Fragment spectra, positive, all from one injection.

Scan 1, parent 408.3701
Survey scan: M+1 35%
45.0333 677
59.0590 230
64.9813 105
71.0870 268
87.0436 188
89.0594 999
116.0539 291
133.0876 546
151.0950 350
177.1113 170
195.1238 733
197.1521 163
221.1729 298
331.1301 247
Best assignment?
Tentatively 2-[2-[2-(2-tetradecoxyethoxy)ethoxy]ethoxy]ethanol, CCCCCCCCCCCCCCOCCOCCOCCOCCO or a related isomer (C22H46O5, [M+NH4]+). Confidence 0.58. It comes off at 686 s. Collision energy 20.
Annotated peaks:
45.0333 C2H5O+
71.0870 C5H11+
87.0436 C4H7O2+
151.0950 C6H15O4+
195.1238 C8H19O5+
197.1521 C12H21O2+
221.1729 C11H25O4+
Structure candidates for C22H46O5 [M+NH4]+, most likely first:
2-[2-[2-(2-tetradecoxyethoxy)ethoxy]ethoxy]ethanol, CCCCCCCCCCCCCCOCCOCCOCCOCCO, p=58%
not listed, p=42%

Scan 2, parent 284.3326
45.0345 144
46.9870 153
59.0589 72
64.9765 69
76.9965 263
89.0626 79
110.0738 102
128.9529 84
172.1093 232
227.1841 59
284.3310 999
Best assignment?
Small ions: 59.0589 C2H7N2+, 45.0345 C2H5O+. It comes off at 537 s. Collision energy 20.

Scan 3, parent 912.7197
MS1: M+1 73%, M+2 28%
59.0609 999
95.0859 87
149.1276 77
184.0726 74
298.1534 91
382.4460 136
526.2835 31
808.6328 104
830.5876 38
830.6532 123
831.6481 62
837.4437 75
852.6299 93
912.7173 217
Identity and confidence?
Small ions: 95.0859 C7H11+, 59.0609 C2H7N2+. It comes off at 700 s. Collision energy 20.

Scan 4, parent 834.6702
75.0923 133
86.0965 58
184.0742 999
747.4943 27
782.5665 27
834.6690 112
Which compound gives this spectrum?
Small ions: 86.0965 C5H12N+, 75.0923 C3H11N2+. The spectrum may be mixed. It comes off at 570 s. Collision energy 20.

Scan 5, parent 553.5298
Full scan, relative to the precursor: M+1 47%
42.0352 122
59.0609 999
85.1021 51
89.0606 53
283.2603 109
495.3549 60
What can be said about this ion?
Ranked ion formulas (unconfirmed): C34H69N2O3+, score 0.86. The first would be C34H68N2O3 as [M+H]+. Assuming C34H69N2O3+: fragment formulas: 283.2603 C18H35O2+, 85.1021 C6H13+, 59.0609 C2H7N2+, 42.0352 C2H4N+. It comes off at 685 s. Collision energy 20.

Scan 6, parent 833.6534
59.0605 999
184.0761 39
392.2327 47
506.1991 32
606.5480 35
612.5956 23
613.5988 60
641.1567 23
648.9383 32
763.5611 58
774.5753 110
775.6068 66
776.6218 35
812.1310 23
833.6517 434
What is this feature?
Small ions: 59.0605 C2H7N2+. The spectrum may be mixed. It comes off at 698 s. Collision energy 20.

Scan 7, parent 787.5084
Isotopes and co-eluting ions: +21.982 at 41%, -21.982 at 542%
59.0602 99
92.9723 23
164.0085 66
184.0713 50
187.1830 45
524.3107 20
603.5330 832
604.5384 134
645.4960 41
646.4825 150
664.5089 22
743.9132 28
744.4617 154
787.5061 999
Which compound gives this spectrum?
Precursor loses C2H8NO4P to 646.4825. Small ions: 59.0602 C2H7N2+. It comes off at 459 s. Collision energy 20.

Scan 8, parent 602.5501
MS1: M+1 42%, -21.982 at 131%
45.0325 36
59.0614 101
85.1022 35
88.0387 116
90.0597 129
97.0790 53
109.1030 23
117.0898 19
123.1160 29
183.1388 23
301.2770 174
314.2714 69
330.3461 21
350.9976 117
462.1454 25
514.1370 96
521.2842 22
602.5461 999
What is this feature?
Ion formula probably C37H73NNaO3+. This ion alone may not settle the call. It comes off at 704 s. Collision energy 20.

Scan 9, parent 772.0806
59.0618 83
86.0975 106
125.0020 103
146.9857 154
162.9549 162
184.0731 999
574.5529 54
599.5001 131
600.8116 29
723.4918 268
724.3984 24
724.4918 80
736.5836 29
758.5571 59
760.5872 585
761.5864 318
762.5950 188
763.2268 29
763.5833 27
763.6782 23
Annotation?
Small ions: 86.0975 C5H12N+, 59.0618 C2H7N2+. The spectrum may be mixed. It comes off at 571 s. Collision energy 20.

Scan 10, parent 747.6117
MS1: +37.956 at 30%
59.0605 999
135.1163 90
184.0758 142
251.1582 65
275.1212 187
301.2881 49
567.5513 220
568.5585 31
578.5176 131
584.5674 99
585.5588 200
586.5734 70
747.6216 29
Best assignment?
Precursor loses C6H10O5 to 585.5588, C6H12O6 to 567.5513. Small ions: 59.0605 C2H7N2+. It comes off at 587 s. Collision energy 20.

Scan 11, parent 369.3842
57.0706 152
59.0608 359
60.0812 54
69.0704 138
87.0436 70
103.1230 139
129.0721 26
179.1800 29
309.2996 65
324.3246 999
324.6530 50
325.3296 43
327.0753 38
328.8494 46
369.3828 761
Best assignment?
Ion formula probably C23H49N2O+. Confidence 0.71. The spectrum may be mixed. It comes off at 700 s. Collision energy 20.
Annotated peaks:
57.0706 C4H9+
59.0608 C2H7N2+
60.0812 C3H10N+
69.0704 C5H9+
103.1230 C5H15N2+
324.3246 C21H42NO+ (loss of C2H7N)
369.3828 C23H49N2O+ precursor
Structure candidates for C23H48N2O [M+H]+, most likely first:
Stearamidopropyl dimethylamine, CCCCCCCCCCCCCCCCCC(=O)NCCCN(C)C, p=39%
N-[3-(dimethylamino)propyl]-16-methylheptadecanamide, CC(C)CCCCCCCCCCCCCCC(=O)NCCCN(C)C, p=8%
not listed, p=53%

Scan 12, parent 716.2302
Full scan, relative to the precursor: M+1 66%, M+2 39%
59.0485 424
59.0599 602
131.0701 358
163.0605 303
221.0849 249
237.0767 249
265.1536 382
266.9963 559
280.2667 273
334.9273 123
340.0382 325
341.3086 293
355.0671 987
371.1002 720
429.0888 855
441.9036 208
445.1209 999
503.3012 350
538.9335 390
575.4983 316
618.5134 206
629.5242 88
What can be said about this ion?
Small ions: 59.0599 C2H7N2+, 59.0485 C3H7O+. It comes off at 323 s. Collision energy 20.

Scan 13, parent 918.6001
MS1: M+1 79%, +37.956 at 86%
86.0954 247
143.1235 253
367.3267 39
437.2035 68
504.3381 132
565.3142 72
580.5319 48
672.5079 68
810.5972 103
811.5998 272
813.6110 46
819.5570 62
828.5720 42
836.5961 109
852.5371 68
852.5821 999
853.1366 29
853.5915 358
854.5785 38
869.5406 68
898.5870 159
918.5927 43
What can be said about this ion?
Precursor loses HF to 898.5870. Small ions: 86.0954 C5H12N+. Commonly read as 86.0954 (leucine or isoleucine immonium), though other structures fit. It comes off at 692 s. Collision energy 20.

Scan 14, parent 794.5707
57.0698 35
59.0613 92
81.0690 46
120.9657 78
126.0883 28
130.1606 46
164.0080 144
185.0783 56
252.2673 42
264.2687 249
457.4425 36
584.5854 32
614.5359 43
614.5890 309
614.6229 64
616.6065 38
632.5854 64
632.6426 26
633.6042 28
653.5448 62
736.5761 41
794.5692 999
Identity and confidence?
Small ions: 130.1606 C8H20N+, 59.0613 C2H7N2+, 57.0698 C4H9+. The spectrum may be mixed. It comes off at 699 s. Collision energy 20.

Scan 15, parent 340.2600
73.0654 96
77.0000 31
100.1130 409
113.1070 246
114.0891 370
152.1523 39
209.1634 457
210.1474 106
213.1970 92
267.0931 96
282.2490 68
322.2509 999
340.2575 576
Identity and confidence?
C18H34N3O3+; most likely C18H33N3O3 as [M+H]+. No structure assigned. Confidence 0.80. It comes off at 698 s. Collision energy 20.
Annotated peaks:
73.0654 C4H9O+
100.1130 C6H14N+
113.1070 C6H13N2+
209.1634 C12H21N2O+
210.1474 C12H20NO2+
213.1970 C12H25N2O+
322.2509 C18H32N3O2+ (loss of H2O)
340.2575 C18H34N3O3+ precursor
Structure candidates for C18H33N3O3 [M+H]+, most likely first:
O=C1CCCCCNC(=O)CCCCCNC(=O)CCCCCN1, p=20%
O=C1CCCCCNC(=O)CCCCC(=O)NCCCCCCN1 (in silico), p=15%
not listed, p=65%

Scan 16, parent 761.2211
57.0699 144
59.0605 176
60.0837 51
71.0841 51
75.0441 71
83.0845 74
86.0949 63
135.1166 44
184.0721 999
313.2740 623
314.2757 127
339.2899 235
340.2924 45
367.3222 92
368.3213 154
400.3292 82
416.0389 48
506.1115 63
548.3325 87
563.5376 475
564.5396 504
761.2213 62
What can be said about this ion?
Small ions: 86.0949 C5H12N+, 83.0845 C6H11+, 75.0441 C3H7O2+, 71.0841 C5H11+, 59.0605 C2H7N2+, 57.0699 C4H9+. The spectrum may be mixed. It comes off at 699 s. Collision energy 20.

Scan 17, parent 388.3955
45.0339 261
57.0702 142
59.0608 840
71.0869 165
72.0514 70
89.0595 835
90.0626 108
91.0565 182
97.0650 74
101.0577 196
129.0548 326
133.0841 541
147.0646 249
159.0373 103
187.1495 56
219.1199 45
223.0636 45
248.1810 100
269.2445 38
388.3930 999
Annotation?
Small ions: 89.0595 C4H9O2+, 71.0869 C5H11+, 59.0608 C2H7N2+, 57.0702 C4H9+, 45.0339 C2H5O+. Commonly read as 89.0595 (polyethylene glycol unit), though other structures fit. The spectrum may be mixed. It comes off at 701 s. Collision energy 20.

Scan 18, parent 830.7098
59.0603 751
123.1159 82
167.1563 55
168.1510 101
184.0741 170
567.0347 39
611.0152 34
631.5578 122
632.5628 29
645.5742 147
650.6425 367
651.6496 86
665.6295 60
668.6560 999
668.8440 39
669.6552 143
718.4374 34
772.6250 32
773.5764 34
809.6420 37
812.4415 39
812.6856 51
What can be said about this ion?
Precursor loses C6H10O5 to 668.6560, C6H12O6 to 650.6425. Small ions: 59.0603 C2H7N2+. The spectrum may be mixed. It comes off at 703 s. Collision energy 20.

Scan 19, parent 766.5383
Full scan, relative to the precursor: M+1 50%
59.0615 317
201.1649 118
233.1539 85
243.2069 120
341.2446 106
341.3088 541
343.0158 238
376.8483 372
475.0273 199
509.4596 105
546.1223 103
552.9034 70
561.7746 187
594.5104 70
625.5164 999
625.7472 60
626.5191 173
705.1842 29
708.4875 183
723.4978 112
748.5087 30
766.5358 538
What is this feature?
Ion formula C43H77NO8P+; adduct and structure open. It comes off at 346 s. Collision energy 20.

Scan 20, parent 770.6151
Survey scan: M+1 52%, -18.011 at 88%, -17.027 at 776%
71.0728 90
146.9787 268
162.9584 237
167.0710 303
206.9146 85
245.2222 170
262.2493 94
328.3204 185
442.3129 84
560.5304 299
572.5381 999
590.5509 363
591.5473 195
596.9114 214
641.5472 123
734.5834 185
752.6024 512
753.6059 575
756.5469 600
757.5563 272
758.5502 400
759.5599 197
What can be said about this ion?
Ion formula probably C44H84NO9+. Confidence 0.74. It comes off at 557 s. Collision energy 20.
Annotated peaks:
167.0710 C9H11O3+
328.3204 C20H42NO2+
442.3129 C24H44NO6+
572.5381 C38H70NO2+
590.5509 C38H72NO3+
591.5473 C42H71O+
641.5472 C42H73O4+
734.5834 C44H80NO7+ (loss of 2 H2O)
752.6024 C44H82NO8+ (loss of H2O)

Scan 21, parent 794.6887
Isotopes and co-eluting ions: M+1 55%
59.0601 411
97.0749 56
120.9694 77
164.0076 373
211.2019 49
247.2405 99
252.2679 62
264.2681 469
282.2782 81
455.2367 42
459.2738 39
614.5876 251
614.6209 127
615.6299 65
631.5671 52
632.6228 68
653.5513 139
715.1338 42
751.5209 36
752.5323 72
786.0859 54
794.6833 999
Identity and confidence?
Precursor loses C6H12O6 to 614.6209. Small ions: 59.0601 C2H7N2+. It comes off at 698 s. Collision energy 20.

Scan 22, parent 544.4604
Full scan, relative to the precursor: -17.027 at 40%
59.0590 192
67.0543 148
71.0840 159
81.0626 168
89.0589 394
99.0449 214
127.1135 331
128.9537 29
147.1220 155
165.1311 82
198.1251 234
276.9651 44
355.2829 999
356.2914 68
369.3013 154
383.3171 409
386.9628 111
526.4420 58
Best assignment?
C31H62NO6+; most likely C31H58O6 as [M+NH4]+. No structure assigned. Class: Glycerolipids. Confidence 0.79. It comes off at 442 s. Collision energy 20.
Annotated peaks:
67.0543 C5H7+
71.0840 C5H11+
99.0449 C5H7O2+
355.2829 C21H39O4+
369.3013 C22H41O4+
383.3171 C23H43O4+
526.4420 C31H60NO5+ (loss of H2O)

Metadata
Study organism: Mesocricetus auratus
Mass spectrometer: Agilent 6545 QTOF
Sample metadata: chromatography: Reversed phase; Agilent InfinityLab Poroshell 120 EC-C18 (100 x 3mm,2.7um); material: Brain
Project: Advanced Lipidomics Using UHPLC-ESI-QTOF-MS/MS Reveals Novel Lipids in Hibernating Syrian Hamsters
